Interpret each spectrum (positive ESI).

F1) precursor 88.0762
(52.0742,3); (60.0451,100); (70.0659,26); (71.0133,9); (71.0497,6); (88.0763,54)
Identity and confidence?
Neutral losses: H2O to 70.0659, C2H4 to 60.0451. Low-mass fragments fit 71.0497 C4H7O+, 70.0659 C4H8N+, 60.0451 C2H6NO+. Often a marker: 70.0659 (proline immonium); isomers are possible. RT 5.5 min.

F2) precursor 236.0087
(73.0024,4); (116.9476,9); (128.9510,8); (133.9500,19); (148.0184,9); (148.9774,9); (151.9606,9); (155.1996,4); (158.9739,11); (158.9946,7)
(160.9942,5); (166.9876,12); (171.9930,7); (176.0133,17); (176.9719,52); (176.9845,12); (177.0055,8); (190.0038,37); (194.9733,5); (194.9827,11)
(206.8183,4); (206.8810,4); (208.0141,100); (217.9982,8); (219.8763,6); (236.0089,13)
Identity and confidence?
Reads as inorganic or metal-containing ion. Confidence 0.80. RT 4.8 min.

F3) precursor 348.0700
(84.0449,5) = C4H6NO+; (97.0288,3); (110.0714,2); (130.0500,4) = C5H8NO3+; (136.0619,100) = C5H6N5+; (152.0569,14) = C5H6N5O+; (164.9944,3); (171.0764,12) = C7H11N2O3+; (213.0157,2); (221.9304,2)
(243.0436,4); (348.0699,16) = C10H15N5O7P+ precursor
Identity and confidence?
Likely 3'-AMP, Nc1ncnc2c1ncn2C1OC(CO)C(OP(=O)(O)O)C1O or a close isomer (C10H14N5O7P, [M+H]+). Class: Purine nucleotides. Confidence 0.84. RT 5.7 min.
Ranked candidates for C10H14N5O7P [M+H]+: 3'-AMP, Nc1ncnc2c1ncn2C1OC(CO)C(OP(=O)(O)O)C1O, p=42% | 2'-Adenylic acid, Nc1ncnc2c1ncn2C1OC(CO)C(O)C1OP(=O)(O)O, p=14% | adenosine 5'-monophosphate, Nc1ncnc2c1ncn2C1OC(COP(=O)(O)O)C(O)C1O, p=5% | something else, p=39%

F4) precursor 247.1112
(56.0502,17) = C3H6N+; (61.0114,6) = C2H5S+; (70.0658,15) = C4H8N+; (72.0814,4); (84.0449,5) = C4H6NO+; (86.0971,15) = C5H12N+; (88.0400,3); (98.9846,47); (104.0533,71) = C4H10NS+; (116.0709,100) = C5H10NO2+
(120.0810,24) = C8H10N+; (130.0501,6) = C5H8NO3+; (132.1021,9) = C6H14NO2+; (141.1022,4) = C7H13N2O+; (166.0864,4); (167.0897,5); (173.0210,29); (175.1188,8); (182.0814,3); (183.1132,3)
(187.0089,5); (187.1078,5) = C8H15N2O3+ (C2H4S lost); (188.1111,6) = C9H18NOS+ (CHNO2 lost); (199.1080,11) = C9H15N2O3+ (CH4S lost); (201.1235,7) = C9H17N2O3+ (CH2S lost); (212.0917,4); (213.0951,8); (247.1110,33) = C10H19N2O3S+ precursor
Annotation?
Likely Methionylproline, CSCCC(N)C(=O)N1CCCC1C(=O)O or a close isomer (C10H18N2O3S, [M+H]+). Class: Carboxylic acids and derivatives. Confidence 0.74. RT 4.2 min.
Ranked candidates for C10H18N2O3S [M+H]+: Methionylproline, CSCCC(N)C(=O)N1CCCC1C(=O)O, p=74% | something else, p=26%

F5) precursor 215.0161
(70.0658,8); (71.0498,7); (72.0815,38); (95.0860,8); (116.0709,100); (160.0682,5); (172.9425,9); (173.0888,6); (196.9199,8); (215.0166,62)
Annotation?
Tentative composition C6H8NaO7+. Much of the strong signal is not assigned to this ion. RT 5.6 min.

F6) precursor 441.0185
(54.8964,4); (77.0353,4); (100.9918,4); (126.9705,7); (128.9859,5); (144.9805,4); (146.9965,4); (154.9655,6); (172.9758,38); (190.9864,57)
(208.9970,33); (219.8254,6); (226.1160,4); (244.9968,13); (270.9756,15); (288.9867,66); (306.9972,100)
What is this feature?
Ranked ion formulas (unconfirmed): C14H18ClN2O8S2+ 0.37. RT 3.8 min.

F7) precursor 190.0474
(57.0343,2); (75.0447,3); (84.9603,5); (87.1004,2); (98.9847,100) = H4O4P+ (C3H9NO2 lost); (130.9666,2); (148.9772,9); (166.9876,12); (167.0557,2); (173.0211,37) = C3H10O6P+ (NH3 lost)
Annotation?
[M+NH4]+ of C3H9O6P; a weak lead is Glycerol 3-phosphate, O=P(O)(O)OCC(O)CO or something close to it. Confidence 0.55. RT 4.0 min.
Ranked candidates for C3H9O6P [M+NH4]+: Glycerol 3-phosphate, O=P(O)(O)OCC(O)CO, p=24% | Glycerol 2-phosphate, O=P(O)(O)OC(CO)CO, p=24% | 1,1-dihydroxypropan-2-yl dihydrogen phosphate, CC(OP(=O)(O)O)C(O)O, p=3% | something else, p=49%

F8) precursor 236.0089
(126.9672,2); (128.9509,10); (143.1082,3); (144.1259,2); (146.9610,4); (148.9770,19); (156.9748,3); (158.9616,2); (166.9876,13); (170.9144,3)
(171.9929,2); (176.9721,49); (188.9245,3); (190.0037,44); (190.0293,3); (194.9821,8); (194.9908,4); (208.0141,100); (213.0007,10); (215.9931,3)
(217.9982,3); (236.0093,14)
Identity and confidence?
Reads as inorganic or metal-containing ion. Confidence 0.80. RT 4.0 min.

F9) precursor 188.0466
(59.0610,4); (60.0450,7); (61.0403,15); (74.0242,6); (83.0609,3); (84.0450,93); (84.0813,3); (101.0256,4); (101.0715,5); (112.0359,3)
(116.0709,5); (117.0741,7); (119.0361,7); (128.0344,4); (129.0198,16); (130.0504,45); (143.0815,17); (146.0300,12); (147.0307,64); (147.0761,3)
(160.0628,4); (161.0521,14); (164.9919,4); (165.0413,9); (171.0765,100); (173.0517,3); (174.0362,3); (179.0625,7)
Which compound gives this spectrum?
Low-mass fragments fit 84.0450 C4H6NO+, 74.0242 C2H4NO2+, 60.0450 C2H6NO+. Often a marker: 84.0450 (glutamate or glutamine fragment); isomers are possible. RT 3.6 min.

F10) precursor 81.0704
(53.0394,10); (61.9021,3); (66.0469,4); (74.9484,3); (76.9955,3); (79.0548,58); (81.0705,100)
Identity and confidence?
Neutral losses: C2H4 to 53.0394. Low-mass fragments fit 79.0548 C6H7+, 53.0394 C4H5+. RT 5.3 min.

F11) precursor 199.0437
(74.0971,12); (83.0222,100); (96.0061,4) = C2H3NNaO2+; (100.0765,3); (113.9845,2); (121.1015,4); (129.9790,3); (139.0115,29) = C3H4N2NaO3+ (CH4N2O lost); (141.0127,3); (150.0181,2)
(157.9737,2); (199.0435,3) = C4H8N4NaO4+ precursor
Annotation?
[M+Na]+ of C4H8N4O4; best candidate, uncertain: Allantoic acid, NC(=O)NC(NC(N)=O)C(=O)O. Confidence 0.69. RT 3.8 min.
Ranked candidates for C4H8N4O4 [M+Na]+: Allantoic acid, NC(=O)NC(NC(N)=O)C(=O)O, p=69% | something else, p=31%

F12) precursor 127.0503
(81.0705,4); (85.0655,4); (95.0245,42) = C4H3N2O+ (CH4O lost); (109.0290,4); (113.0350,100) = C4H5N2O2+ (CH2 lost); (127.0505,29) = C5H7N2O2+ precursor
What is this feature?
[M+H]+ of C5H6N2O2; best candidate, uncertain: methyl 1H-imidazole-5-carboxylate, COC(=O)c1cnc[nH]1. Class: Azoles. Confidence 0.56. RT 3.8 min.
Ranked candidates for C5H6N2O2 [M+H]+: methyl 1H-imidazole-5-carboxylate, COC(=O)c1cnc[nH]1, p=56% | something else, p=44%

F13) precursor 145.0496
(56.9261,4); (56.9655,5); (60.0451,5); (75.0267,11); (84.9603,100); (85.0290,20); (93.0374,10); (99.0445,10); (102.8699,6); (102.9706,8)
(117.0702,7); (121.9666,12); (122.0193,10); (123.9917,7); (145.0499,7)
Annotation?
Tentative composition C6H9O4+. Much of the strong signal is not assigned to this ion. RT 4.2 min.

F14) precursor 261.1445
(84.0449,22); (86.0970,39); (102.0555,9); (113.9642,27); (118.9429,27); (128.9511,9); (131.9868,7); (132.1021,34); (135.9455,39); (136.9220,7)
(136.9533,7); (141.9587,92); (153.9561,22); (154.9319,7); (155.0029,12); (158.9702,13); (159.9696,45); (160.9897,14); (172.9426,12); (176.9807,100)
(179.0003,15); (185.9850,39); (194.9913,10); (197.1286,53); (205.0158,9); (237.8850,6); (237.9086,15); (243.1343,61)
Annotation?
Tentative composition C11H21N2O5+. Much of the strong signal is not assigned to this ion. RT 5.7 min.

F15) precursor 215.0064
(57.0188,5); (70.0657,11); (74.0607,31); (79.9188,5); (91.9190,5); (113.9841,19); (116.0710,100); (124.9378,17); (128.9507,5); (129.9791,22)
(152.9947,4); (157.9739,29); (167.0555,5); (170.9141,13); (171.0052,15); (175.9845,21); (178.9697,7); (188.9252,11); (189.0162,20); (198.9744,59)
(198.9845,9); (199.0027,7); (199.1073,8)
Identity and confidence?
Not annotated. RT 3.9 min.

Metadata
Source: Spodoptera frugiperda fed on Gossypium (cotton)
Acquired on: Q Exactive
Preparation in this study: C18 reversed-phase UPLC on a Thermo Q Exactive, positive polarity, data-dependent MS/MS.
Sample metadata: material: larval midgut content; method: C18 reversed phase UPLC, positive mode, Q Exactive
Title: Massive Cotton pos gutcontent faeces
Accession: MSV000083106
